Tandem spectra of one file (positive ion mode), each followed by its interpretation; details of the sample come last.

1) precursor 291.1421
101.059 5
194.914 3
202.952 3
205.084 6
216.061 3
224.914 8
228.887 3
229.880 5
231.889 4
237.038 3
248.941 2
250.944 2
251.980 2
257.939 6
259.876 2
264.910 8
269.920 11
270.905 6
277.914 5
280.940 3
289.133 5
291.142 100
Best ion formula, uncertain: C11H24NaO7+. This ion alone may not settle the call. Retention 1.7 min.

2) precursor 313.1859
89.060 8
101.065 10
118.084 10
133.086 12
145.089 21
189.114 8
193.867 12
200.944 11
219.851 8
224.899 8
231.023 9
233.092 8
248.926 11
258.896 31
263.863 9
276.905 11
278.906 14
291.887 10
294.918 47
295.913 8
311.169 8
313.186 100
Composition C13H29O8+; not identified further. This scan alone may not settle the call. Retention 2.0 min.

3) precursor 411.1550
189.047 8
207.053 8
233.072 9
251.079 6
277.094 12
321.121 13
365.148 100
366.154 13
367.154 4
Precursor loses CH2O2 to 365.148. Formula candidates: C22H23N2O6+ (score 0.68, explains 85%). The first would be C22H22N2O6 as [M+H]+. Assuming C22H23N2O6+: assigned ions: 365.148 C21H21N2O4+, 321.121 C19H17N2O3+, 233.072 C15H9N2O+. Retention 2.3 min.

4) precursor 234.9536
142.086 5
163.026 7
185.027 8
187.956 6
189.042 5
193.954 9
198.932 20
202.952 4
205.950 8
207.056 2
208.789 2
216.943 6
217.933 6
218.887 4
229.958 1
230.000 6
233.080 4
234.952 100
Precursor loses H2O to 216.943, 2 H2O to 198.932. Retention 3.2 min.

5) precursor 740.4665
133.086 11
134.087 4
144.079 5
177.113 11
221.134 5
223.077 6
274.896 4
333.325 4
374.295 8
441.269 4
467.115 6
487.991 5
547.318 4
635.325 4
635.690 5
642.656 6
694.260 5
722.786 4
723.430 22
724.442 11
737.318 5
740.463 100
Best ion formula, uncertain: C32H70NO17+. Retention 3.2 min.

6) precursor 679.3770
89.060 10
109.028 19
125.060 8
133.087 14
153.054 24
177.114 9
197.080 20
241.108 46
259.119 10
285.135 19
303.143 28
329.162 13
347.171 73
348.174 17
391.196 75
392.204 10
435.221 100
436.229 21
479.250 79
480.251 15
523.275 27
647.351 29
Precursor loses CH4O to 647.351. Retention 2.8 min.

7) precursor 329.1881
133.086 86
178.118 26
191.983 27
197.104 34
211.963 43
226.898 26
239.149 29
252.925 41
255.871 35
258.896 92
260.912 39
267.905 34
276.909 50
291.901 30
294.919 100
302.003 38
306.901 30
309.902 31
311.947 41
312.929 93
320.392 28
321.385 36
Best ion formula, uncertain: C19H25N2O3+. This scan alone may not settle the call. Some main peaks are unassigned, so the spectrum may be mixed. Retention 3.0 min.

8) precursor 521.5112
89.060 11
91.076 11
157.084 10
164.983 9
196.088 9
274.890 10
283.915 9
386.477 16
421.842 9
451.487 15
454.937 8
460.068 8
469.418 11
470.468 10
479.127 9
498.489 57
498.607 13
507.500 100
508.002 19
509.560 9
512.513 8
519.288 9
No confident match or formula. Retention 3.9 min.

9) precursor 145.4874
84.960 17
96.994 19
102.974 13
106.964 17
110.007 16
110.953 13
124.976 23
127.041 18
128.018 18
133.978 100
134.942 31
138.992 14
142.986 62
Likely inorganic or metal-containing ion. (p = 0.80). Retention 2.2 min.

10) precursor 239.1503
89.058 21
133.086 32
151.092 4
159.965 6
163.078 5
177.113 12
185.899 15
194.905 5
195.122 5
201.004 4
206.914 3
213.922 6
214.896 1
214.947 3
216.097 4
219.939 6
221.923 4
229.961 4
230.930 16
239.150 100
Composition C10H23O6+; not identified further. This scan alone may not settle the call. Retention 1.8 min.

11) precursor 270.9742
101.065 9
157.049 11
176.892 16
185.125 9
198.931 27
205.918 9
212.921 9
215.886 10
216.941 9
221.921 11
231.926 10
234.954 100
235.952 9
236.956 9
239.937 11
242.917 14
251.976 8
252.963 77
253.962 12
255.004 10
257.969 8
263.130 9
Precursor loses H2O to 252.963, 2 H2O to 234.954. Retention 1.4 min.

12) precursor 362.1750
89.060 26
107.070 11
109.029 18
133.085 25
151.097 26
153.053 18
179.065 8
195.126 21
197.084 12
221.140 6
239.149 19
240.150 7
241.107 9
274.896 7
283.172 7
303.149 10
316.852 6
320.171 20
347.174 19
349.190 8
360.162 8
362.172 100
No annotation. Retention 2.8 min.

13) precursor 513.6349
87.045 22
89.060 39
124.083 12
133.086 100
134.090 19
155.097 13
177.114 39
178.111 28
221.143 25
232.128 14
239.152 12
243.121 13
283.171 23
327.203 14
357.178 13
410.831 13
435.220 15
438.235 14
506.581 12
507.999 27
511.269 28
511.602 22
Unassigned. Retention 3.8 min.

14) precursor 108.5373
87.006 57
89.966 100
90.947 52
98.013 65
Likely inorganic or metal-containing ion. This scan alone may not settle the call. (p = 0.78). Retention 2.0 min.

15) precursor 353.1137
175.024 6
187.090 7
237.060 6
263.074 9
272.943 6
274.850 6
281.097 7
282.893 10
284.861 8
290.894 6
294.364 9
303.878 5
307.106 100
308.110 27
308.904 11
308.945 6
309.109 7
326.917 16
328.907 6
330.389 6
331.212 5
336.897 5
Best ion formula, uncertain: C19H17N2O5+. This scan alone may not settle the call. (p = 0.69). Retention 1.5 min.
Peak formulas, by exact mass: m/z 307.106 C18H15N2O3+ (CH2O2 lost)

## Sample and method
Source: Homo sapiens
Mass spectrometer: maXis
Method: C18 reverse phase, ESI positive, maXis
Extract: ethanol-water 1:1
Clinical group: healthy
Material: facial skin swab
Title: Shiseido skin samples
